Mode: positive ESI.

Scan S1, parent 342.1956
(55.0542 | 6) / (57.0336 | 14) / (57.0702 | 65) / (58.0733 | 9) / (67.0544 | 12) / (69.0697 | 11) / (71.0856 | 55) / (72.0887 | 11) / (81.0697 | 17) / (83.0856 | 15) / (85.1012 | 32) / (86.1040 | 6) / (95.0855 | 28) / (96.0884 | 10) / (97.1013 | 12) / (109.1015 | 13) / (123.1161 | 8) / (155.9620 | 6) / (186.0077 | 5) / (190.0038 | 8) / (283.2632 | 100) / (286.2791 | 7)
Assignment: Low-mass fragments fit 109.1015 C8H13+, 97.1013 C7H13+, 95.0855 C7H11+, 85.1012 C6H13+, 83.0856 C6H11+, 81.0697 C6H9+, 71.0856 C5H11+, 69.0697 C5H9+, 67.0544 C5H7+, 57.0702 C4H9+, 57.0336 C3H5O+, 55.0542 C4H7+. Formula: undetermined. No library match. The spectrum may be mixed. Retention time: 1022 s. Collision energy 32.

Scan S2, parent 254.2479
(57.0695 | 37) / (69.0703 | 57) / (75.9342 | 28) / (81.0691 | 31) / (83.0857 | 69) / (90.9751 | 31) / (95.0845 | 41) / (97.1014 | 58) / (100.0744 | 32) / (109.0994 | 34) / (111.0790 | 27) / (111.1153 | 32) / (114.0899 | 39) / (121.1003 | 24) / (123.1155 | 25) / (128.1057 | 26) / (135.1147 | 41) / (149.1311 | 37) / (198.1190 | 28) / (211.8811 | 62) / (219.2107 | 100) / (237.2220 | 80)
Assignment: Mass differences fit NH3 to 237.2220, H2O + NH3 to 219.2107. Tentative formulas, best first: C16H32NO+ (37% of fragment height). Under C16H32NO+: main product ions: 237.2220 C16H29O+, 219.2107 C16H27+, 121.1003 C9H13+, 97.1014 C7H13+, 83.0857 C6H11+, 81.0691 C6H9+, 69.0703 C5H9+, 57.0695 C4H9+. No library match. Retention time: 1025 s. Collision energy 32.

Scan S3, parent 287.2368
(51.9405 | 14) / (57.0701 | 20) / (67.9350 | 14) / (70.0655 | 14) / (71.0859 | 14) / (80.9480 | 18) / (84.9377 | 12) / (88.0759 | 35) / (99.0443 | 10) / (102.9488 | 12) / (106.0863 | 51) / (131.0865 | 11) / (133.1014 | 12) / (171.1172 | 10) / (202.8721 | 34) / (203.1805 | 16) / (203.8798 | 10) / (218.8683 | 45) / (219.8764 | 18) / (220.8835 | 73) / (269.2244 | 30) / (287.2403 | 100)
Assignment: Low-mass fragments fit 171.1172 C13H15+, 133.1014 C10H13+, 71.0859 C5H11+, 70.0655 C4H8N+, 57.0701 C4H9+. Formula: undetermined. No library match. Retention time: 1024 s. Collision energy 32.

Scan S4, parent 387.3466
(57.0336 | 5) C3H5O+ / (57.0701 | 58) C4H9+ / (67.0542 | 16) C5H7+ / (69.0698 | 14) C5H9+ / (71.0857 | 47) C5H11+ / (81.0697 | 33) C6H9+ / (83.0857 | 24) C6H11+ / (85.1012 | 44) C6H13+ / (95.0857 | 52) C7H11+ / (97.1012 | 30) C7H13+ / (109.1011 | 31) C8H13+ / (111.1167 | 20) C8H15+ / (123.1172 | 20) C9H15+ / (125.1329 | 8) C9H17+ / (137.1327 | 11) C10H17+ / (151.1488 | 6) C11H19+ / (165.1634 | 5) C12H21+ / (254.8606 | 4) / (276.2223 | 5) / (295.2998 | 17) C20H39O+ loss of C3H8O3 / (313.3095 | 7) C20H41O2+ loss of C3H6O2 / (369.3369 | 100) C23H45O3+ loss of H2O
Assignment: Tentatively the lipid MG 20:0 (C23H46O4, [M+H]+). (p = 0.66). Retention time: 1026 s. Collision energy 32.

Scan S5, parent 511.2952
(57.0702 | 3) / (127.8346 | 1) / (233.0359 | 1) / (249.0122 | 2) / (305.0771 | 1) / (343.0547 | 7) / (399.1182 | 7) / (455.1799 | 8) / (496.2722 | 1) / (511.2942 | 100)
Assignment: The ion is C29H45NaO4P+. Another ion of the same compound would help confirm this. Retention time: 1023 s. Collision energy 32.

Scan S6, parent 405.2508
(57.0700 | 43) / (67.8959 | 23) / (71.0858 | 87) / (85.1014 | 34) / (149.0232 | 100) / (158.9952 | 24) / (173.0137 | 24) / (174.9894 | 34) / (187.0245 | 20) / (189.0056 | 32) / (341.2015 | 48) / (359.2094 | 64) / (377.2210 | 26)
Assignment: Mass differences fit C2H6O to 359.2094. Low-mass fragments fit 85.1014 C6H13+, 71.0858 C5H11+, 57.0700 C4H9+. Formula: undetermined. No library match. Retention time: 1024 s. Collision energy 32.

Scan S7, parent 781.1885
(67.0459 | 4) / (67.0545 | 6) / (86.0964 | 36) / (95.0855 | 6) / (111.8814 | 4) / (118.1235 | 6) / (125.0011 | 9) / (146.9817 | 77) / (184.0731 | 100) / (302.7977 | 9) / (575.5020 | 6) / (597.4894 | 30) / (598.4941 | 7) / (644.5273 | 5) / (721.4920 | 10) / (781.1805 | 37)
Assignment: Low-mass fragments fit 95.0855 C7H11+, 86.0964 C5H12N+, 67.0545 C5H7+. Formula: undetermined. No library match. Retention time: 1021 s. Collision energy 32.

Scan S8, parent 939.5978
(77.0708 | 1) / (146.9790 | 2) / (203.1444 | 1) / (219.1750 | 17) C15H23O+ / (631.3860 | 2) C36H55O9+ / (661.4223 | 3) C43H58NaO4+ / (906.5734 | 1) / (939.5974 | 100) precursor
Assignment: [M+Na]+ of C56H84O10; best candidate, uncertain: CC(C)(C)c1cc(CCC(=O)OCC(CO)(COC(=O)CCc2cc(C(C)(C)C)c(O)c(C(C)(C)C)c2)COC(=O)CCc2cc(C(C)(C)C)c(O)c(C(C)(C)C)c2)cc(C(C)(C)C)c1O. (p = 0.63). Retention time: 1026 s. Collision energy 32.
Structure candidates for C56H84O10 [M+Na]+, most likely first: CC(C)(C)c1cc(CCC(=O)OCC(CO)(COC(=O)CCc2cc(C(C)(C)C)c(O)c(C(C)(C)C)c2)COC(=O)CCc2cc(C(C)(C)C)c(O)c(C(C)(C)C)c2)cc(C(C)(C)C)c1O, p=63% | none of these, p=37%

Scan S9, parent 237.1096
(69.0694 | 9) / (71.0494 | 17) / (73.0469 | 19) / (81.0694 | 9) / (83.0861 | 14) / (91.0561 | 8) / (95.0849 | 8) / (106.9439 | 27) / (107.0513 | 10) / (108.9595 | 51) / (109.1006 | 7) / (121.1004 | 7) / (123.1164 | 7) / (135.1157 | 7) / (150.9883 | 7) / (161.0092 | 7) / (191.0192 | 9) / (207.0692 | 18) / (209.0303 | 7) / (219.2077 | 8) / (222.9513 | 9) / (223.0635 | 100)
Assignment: Likely siloxane background ion. (p = 0.95) The spectrum may be mixed. Retention time: 1024 s. Collision energy 32.

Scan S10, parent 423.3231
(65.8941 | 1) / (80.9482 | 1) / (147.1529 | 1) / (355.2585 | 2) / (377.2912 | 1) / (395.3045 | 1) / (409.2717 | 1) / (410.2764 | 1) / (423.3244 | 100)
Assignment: The ion is C27H44NaO2+. Another ion of the same compound would help confirm this. Retention time: 1025 s. Collision energy 32.

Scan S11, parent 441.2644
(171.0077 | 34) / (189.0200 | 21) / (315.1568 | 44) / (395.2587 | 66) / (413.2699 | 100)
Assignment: Mass differences fit CO to 413.2699, CH2O2 to 395.2587. Formula: undetermined. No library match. The spectrum may be mixed. Retention time: 1025 s. Collision energy 32.

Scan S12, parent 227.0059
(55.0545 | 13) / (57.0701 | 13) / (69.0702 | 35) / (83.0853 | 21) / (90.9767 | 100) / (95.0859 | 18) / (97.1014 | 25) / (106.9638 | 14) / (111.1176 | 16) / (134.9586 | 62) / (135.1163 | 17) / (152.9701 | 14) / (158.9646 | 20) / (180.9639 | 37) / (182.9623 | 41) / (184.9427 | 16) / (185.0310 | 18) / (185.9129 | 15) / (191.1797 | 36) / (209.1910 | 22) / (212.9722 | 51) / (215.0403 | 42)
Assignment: Likely inorganic or metal-containing ion. A better scan would help confirm this. (p = 0.78) The spectrum may be mixed. Retention time: 1025 s. Collision energy 32.

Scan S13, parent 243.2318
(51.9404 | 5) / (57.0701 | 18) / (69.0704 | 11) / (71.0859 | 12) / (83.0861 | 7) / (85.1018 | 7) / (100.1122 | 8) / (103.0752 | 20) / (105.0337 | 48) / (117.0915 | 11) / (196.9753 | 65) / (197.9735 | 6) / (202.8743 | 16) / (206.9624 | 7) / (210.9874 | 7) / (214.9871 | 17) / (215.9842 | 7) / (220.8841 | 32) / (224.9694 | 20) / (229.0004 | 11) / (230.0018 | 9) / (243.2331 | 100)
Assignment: Ion C15H31O2+, likely [M+H]+ of C15H30O2; structure open. Retention time: 1022 s. Collision energy 32.

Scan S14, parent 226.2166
(69.0703 | 35) C5H9+ / (83.0855 | 20) C6H11+ / (90.9767 | 76) / (95.0853 | 15) C7H11+ / (97.1012 | 22) C7H13+ / (100.0752 | 14) C5H10NO+ / (107.0852 | 10) C8H11+ / (109.1011 | 13) C8H13+ / (111.1168 | 17) C8H15+ / (114.0919 | 14) C6H12NO+ / (121.1016 | 15) C9H13+ / (133.9751 | 12) / (134.9591 | 33) / (135.1169 | 14) / (158.9628 | 12) / (180.9640 | 19) / (182.9623 | 25) / (191.1805 | 49) C14H23+ loss of H2O + NH3 / (209.1898 | 36) C14H25O+ loss of NH3 / (212.9723 | 31) / (215.0392 | 20) / (226.2158 | 100) precursor
Assignment: Best ion formula, uncertain: C14H28NO+. The call may need more than this one scan. (p = 0.84). Retention time: 1025 s. Collision energy 32.

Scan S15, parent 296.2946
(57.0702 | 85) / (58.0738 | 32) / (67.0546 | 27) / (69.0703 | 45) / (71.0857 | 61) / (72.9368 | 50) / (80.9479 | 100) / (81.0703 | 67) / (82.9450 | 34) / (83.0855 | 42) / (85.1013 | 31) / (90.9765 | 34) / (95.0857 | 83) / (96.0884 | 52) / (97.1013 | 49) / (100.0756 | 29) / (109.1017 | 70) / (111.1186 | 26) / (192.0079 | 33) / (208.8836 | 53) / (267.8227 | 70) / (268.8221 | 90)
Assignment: Low-mass fragments fit 109.1017 C8H13+, 100.0756 C5H10NO+, 97.1013 C7H13+, 95.0857 C7H11+, 85.1013 C6H13+, 83.0855 C6H11+, 81.0703 C6H9+, 71.0857 C5H11+, 69.0703 C5H9+, 67.0546 C5H7+, 57.0702 C4H9+. Formula: undetermined. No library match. The spectrum may be mixed. Retention time: 1026 s. Collision energy 32.

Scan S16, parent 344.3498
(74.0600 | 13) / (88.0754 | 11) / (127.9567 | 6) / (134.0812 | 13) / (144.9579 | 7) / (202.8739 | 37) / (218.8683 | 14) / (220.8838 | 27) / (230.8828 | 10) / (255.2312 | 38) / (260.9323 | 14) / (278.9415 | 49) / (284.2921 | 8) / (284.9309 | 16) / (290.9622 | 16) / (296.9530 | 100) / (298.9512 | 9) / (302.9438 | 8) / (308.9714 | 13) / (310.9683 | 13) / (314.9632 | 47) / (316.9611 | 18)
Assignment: Low-mass fragments fit 134.0812 C5H12NO3+, 88.0754 C4H10NO+, 74.0600 C3H8NO+. Formula: undetermined. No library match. The spectrum may be mixed. Retention time: 1026 s. Collision energy 32.

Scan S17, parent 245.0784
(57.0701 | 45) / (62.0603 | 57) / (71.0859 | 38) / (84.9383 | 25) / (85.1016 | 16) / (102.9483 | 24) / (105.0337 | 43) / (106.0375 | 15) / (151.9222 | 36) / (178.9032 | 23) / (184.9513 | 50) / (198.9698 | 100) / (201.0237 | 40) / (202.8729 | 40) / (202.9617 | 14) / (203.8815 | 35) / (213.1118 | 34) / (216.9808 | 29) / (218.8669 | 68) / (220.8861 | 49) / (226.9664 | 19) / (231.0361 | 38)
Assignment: Low-mass fragments fit 85.1016 C6H13+, 71.0859 C5H11+, 62.0603 C2H8NO+, 57.0701 C4H9+. Formula: undetermined. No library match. The spectrum may be mixed. Retention time: 1022 s. Collision energy 32.

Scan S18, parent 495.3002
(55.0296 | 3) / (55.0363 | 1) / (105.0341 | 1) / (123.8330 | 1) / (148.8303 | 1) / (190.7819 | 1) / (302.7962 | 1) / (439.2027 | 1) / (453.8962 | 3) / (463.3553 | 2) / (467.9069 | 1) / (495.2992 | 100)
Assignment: The ion is C29H45NaO3P+. Another ion of the same compound would help confirm this. Retention time: 1022 s. Collision energy 32.

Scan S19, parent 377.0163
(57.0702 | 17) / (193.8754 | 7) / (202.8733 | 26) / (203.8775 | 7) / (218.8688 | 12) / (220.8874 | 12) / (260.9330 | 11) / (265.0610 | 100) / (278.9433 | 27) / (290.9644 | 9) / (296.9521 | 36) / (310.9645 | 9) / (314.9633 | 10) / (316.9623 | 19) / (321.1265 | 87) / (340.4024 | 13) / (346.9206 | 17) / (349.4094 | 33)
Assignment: Likely inorganic or metal-containing ion. A better scan would help confirm this. (p = 0.78). Retention time: 1024 s. Collision energy 32.

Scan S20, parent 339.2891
(55.0546 | 20) C4H7+ / (57.0702 | 48) C4H9+ / (69.0702 | 59) C5H9+ / (71.0857 | 31) C5H11+ / (81.0698 | 32) C6H9+ / (83.0857 | 64) C6H11+ / (84.0891 | 22) / (95.0857 | 43) C7H11+ / (97.0654 | 22) C6H9O+ / (97.1013 | 72) C7H13+ / (98.1049 | 24) / (100.0757 | 26) / (109.1015 | 30) C8H13+ / (111.0809 | 23) C7H11O+ / (111.1169 | 30) C8H15+ / (114.0914 | 30) / (121.1011 | 22) C9H13+ / (135.1172 | 30) C10H15+ / (136.1210 | 21) / (149.1335 | 20) C11H17+ / (304.3071 | 72) / (322.3183 | 100)
Assignment: The ion is C21H39O3+. Class: Glycerolipids. Possibly formed in the source. (p = 1.00) The spectrum may be mixed. Retention time: 1025 s. Collision energy 32.

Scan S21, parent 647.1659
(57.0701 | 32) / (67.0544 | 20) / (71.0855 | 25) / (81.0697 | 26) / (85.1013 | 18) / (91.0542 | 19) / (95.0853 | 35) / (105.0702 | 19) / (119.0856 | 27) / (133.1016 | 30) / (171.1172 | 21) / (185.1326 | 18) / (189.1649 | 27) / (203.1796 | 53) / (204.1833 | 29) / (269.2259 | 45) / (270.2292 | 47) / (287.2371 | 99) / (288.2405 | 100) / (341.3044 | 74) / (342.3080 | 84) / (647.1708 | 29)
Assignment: Low-mass fragments fit 171.1172 C13H15+, 133.1016 C10H13+, 119.0856 C9H11+, 105.0702 C8H9+, 95.0853 C7H11+, 91.0542 C7H7+, 85.1013 C6H13+, 81.0697 C6H9+, 71.0855 C5H11+, 67.0544 C5H7+, 57.0701 C4H9+. Formula: undetermined. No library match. Retention time: 1021 s. Collision energy 32.

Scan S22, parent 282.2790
(57.0705 | 10) C4H9+ / (69.0699 | 17) C5H9+ / (71.0858 | 7) C5H11+ / (81.0704 | 8) C6H9+ / (83.0858 | 20) C6H11+ / (95.0852 | 14) C7H11+ / (97.1016 | 19) C7H13+ / (100.0757 | 11) C5H10NO+ / (109.1016 | 9) C8H13+ / (111.0800 | 7) C7H11O+ / (111.1173 | 11) C8H15+ / (114.0915 | 11) C6H12NO+ / (121.1022 | 9) C9H13+ / (128.1074 | 7) C7H14NO+ / (135.1174 | 11) C10H15+ / (149.1331 | 8) C11H17+ / (211.8818 | 7) / (247.2431 | 23) C18H31+ loss of H2O + NH3 / (250.1782 | 24) / (265.2524 | 22) C18H33O+ loss of NH3 / (267.9646 | 9) / (282.2809 | 100) precursor
Assignment: The ion is C18H36NO+. Class: Fatty Acyls. (p = 0.99). Retention time: 1025 s. Collision energy 32.

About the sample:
MS platform: Thermo Q Exactive HF-X Orbitrap
Run type: pooled QC
Sample metadata: material: Seminal plasma; chromatography: Reversed phase; Acquity UPLC HSS T3 C18 (100 x 2.1mm, 1.8um)
Data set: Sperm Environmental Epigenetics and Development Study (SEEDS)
